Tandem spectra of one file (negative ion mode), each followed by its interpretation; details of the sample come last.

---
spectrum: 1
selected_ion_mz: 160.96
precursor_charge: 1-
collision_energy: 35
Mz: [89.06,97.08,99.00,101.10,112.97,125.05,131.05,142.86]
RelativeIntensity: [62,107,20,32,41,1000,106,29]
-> Ion formula probably C6H3Cl2O-. This scan alone may not settle the call. RT 2667 s.

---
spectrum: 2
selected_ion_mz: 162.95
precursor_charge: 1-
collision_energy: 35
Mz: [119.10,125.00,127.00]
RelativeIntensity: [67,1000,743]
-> Ion formula probably C6H3Cl2O-. What was isolated is the M+2 isotope of that ion. RT 2667 s.

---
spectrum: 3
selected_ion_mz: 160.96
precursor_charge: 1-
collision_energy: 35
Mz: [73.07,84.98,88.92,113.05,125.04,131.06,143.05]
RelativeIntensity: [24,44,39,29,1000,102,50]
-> Ion formula probably C6H3Cl2O-. This scan alone may not settle the call. RT 2668 s.

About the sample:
Listed for the study as a whole: Jatropha curcas, blank sample
Mass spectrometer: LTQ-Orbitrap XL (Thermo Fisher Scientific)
Run details: tissue: fruit; dev stage: stage 4; isolate: KDRI2022_SE15_JC0004; organism: Jatropha curcas
Data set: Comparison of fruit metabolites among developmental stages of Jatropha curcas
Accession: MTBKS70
